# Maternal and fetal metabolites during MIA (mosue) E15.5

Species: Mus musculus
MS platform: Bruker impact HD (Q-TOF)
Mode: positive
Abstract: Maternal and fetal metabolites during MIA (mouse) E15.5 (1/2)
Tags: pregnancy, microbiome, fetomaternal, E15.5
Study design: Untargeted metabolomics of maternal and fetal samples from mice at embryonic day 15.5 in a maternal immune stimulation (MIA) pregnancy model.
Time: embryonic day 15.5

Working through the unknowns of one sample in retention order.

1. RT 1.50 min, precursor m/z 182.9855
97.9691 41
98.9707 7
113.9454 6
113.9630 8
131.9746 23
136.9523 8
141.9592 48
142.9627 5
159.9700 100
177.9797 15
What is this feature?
Likely inorganic or metal-containing ion. Estimated probability 0.80.

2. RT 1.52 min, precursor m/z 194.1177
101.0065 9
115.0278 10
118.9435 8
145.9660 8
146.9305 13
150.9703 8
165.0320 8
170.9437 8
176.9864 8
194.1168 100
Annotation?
Ion formula probably C11H16NO2+. This scan alone may not settle the call.

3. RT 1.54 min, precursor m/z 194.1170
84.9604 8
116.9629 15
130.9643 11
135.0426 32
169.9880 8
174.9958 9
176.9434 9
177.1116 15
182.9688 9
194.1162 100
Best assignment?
Ion formula probably C11H16NO2+.

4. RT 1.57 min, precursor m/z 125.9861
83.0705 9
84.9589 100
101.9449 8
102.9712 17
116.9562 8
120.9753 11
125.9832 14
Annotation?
Reads as calcium adduct ion (CaC3H4NO2+). Estimated probability 0.65.

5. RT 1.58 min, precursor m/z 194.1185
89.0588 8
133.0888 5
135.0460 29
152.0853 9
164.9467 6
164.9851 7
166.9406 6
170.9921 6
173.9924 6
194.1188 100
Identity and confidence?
No annotation.

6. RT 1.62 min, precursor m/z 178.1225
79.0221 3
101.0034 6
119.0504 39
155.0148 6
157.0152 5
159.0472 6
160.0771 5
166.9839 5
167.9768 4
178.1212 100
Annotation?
Composition C11H16NO+; not identified further. This scan alone may not settle the call.

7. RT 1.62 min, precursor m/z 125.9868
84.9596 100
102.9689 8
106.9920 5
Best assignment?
Reads as calcium adduct ion (CaC3H4NO2+). Estimated probability 0.63.

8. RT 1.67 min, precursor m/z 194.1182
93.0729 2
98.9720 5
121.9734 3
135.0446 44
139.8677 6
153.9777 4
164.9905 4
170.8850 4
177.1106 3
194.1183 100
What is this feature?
Composition C11H16NO2+; not identified further. This scan alone may not settle the call. Estimated probability 0.93.
Peak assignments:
194.1183 = precursor
135.0446 = C8H7O2+ (loss of C3H9N)

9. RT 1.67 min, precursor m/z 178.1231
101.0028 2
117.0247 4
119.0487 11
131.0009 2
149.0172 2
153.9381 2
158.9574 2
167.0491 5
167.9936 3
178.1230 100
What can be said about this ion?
Composition C11H16NO+; not identified further. This scan alone may not settle the call.

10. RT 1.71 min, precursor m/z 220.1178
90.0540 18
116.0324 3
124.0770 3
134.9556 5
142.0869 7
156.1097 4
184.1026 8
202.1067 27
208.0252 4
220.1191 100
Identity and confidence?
Mass differences fit H2O to 202.1067. Tentative formulas, best first: C9H18NO5+ 0.62. The first would be C9H17NO5 as [M+H]+. Under C9H18NO5+: fragment formulas: 202.1067 C9H16NO4+, 90.0540 C3H8NO2+. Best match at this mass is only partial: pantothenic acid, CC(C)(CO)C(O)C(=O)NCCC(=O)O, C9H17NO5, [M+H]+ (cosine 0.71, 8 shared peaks).

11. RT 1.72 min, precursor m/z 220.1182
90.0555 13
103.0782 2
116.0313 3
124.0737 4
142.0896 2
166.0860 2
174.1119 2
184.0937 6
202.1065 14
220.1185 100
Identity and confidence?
[M+H]+ of C9H17NO5, probably pantothenic acid, CC(C)(CO)C(O)C(=O)NCCC(=O)O. Class: Organooxygen compounds. This scan alone may not settle the call. Estimated probability 0.86.
Peak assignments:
220.1185 = precursor
202.1065 = C9H16NO4+ (loss of H2O)
174.1119 = C8H16NO3+ (loss of CH2O2)
166.0860 = C9H12NO2+ (loss of 3 H2O)
90.0555 = C3H8NO2+
Chance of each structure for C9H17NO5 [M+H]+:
pantothenic acid, CC(C)(CO)C(O)C(=O)NCCC(=O)O 0.86
other 0.14

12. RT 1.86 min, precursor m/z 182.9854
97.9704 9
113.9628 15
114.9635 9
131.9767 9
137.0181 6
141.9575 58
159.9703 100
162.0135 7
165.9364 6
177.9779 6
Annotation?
Likely inorganic or metal-containing ion. Estimated probability 0.80.

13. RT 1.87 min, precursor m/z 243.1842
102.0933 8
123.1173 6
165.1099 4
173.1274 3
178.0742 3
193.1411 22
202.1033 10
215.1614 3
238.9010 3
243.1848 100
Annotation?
Unassigned.

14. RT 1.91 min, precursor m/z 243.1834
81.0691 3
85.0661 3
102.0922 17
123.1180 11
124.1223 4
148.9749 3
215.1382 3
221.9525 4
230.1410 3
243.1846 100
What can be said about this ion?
Unknown.

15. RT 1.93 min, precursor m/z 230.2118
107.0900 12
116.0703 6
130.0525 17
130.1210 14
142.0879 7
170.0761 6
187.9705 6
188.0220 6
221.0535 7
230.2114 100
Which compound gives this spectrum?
Composition C13H28NO2+; not identified further. This scan alone may not settle the call.

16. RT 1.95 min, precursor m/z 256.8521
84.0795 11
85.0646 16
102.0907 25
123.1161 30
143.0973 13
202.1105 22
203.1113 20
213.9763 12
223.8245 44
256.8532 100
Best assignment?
Unknown.

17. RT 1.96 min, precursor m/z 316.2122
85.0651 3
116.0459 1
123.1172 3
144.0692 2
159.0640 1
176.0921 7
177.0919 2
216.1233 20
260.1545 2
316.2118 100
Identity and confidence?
Tentatively COC(=O)CCC(=O)OCCN1C(C)(C)CC(O)CC1(C)C (C16H29NO5, [M+H]+). Estimated probability 0.61.
Peak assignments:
316.2118 = precursor
216.1233 = C10H18NO4+
176.0921 = C7H14NO4+
159.0640 = C7H11O4+
123.1172 = C9H15+
85.0651 = C5H9O+
Chance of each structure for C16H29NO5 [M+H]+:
COC(=O)CCC(=O)OCCN1C(C)(C)CC(O)CC1(C)C 0.61
C=C(CC(=O)OC)OOCCN1C(C)(C)CC(O)CC1(C)C 0.06
COC(=O)CCC(=O)OCCN1C(C)(C)CCC(O)C1(C)C 0.03
other 0.30

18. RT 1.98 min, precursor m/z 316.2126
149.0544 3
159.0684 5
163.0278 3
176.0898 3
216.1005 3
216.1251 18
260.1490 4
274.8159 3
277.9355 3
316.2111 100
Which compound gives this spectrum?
Ion formula probably C16H30NO5+.

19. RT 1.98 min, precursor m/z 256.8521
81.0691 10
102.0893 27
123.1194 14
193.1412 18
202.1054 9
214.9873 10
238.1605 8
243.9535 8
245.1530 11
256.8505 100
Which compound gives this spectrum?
Not annotated.

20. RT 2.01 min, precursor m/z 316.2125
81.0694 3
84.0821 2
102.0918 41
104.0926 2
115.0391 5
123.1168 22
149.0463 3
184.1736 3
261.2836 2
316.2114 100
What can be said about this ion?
Ion formula probably C16H30NO5+. This scan alone may not settle the call. Estimated probability 0.77.
Peak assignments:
316.2114 = precursor
123.1168 = C9H15+
115.0391 = C5H7O3+
102.0918 = C5H12NO+
81.0694 = C6H9+
Chance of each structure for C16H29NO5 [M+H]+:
COC(=O)CCC(=O)OCCN1C(C)(C)CC(O)CC1(C)C 0.31
C=C(CC(=O)OC)OOCCN1C(C)(C)CC(O)CC1(C)C 0.13
other 0.56

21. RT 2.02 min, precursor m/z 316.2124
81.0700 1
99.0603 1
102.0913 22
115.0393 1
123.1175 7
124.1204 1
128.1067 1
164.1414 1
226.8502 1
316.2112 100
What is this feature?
Ion formula probably C16H30NO5+. This scan alone may not settle the call. Estimated probability 0.76.
Peak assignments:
316.2112 = precursor
128.1067 = C7H14NO+
115.0393 = C5H7O3+
102.0913 = C5H12NO+
81.0700 = C6H9+
Chance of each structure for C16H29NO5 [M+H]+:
COC(=O)CCC(=O)OCCN1C(C)(C)CC(O)CC1(C)C 0.31
C=C(CC(=O)OC)OOCCN1C(C)(C)CC(O)CC1(C)C 0.13
other 0.56

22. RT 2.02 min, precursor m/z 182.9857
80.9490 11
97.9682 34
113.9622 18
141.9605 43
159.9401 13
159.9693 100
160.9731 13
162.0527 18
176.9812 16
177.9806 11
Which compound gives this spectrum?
Likely inorganic or metal-containing ion. Estimated probability 0.80.

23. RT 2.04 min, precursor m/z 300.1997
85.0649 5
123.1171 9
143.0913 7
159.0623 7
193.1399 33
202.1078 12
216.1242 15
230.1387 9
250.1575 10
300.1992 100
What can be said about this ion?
Unknown.

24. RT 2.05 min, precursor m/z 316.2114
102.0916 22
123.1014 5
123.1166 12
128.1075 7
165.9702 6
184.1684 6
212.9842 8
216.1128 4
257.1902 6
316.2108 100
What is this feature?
Ion formula probably C16H30NO5+. This scan alone may not settle the call.

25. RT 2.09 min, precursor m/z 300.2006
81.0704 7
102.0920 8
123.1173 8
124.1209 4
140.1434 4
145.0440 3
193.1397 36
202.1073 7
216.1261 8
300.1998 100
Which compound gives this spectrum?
No annotation.

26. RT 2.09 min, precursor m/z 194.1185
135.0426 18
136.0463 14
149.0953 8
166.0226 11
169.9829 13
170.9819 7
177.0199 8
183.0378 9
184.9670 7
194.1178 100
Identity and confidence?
Ion formula probably C11H16NO2+. This scan alone may not settle the call.

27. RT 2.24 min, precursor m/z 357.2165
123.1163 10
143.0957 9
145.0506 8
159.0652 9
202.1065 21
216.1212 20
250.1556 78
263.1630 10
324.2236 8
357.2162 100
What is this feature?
Ion formula probably C21H29N2O3+. Estimated probability 0.60.
Peak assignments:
357.2162 = precursor
263.1630 = C16H23O3+ (loss of C5H6N2)
250.1556 = C15H22O3+•
145.0506 = C9H7NO+•
123.1163 = C9H15+

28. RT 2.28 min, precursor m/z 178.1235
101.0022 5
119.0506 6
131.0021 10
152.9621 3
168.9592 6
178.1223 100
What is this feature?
Ion formula probably C11H16NO+. This scan alone may not settle the call.

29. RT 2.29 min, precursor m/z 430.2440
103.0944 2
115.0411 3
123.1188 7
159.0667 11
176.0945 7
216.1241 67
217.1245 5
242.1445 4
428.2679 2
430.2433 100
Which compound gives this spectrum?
Ion formula probably C21H36NO8+. This scan alone may not settle the call.

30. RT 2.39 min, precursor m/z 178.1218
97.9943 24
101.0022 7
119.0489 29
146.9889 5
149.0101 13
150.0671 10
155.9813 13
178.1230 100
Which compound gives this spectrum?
Ion formula probably C11H16NO+.

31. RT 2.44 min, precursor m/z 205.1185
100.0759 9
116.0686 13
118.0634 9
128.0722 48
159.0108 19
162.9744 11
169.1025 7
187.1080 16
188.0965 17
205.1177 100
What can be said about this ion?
Mass differences fit H2O to 187.1080.

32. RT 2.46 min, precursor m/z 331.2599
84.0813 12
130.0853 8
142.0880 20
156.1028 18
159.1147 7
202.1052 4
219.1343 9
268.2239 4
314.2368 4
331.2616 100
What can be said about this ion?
Not annotated.

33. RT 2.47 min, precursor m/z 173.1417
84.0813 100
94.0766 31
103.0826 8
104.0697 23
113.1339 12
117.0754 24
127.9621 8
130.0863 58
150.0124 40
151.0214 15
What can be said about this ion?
Unassigned.

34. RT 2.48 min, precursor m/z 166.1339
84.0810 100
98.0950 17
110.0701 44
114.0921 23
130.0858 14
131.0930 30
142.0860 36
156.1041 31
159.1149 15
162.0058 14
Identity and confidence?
Ion formula probably C9H16N3+.
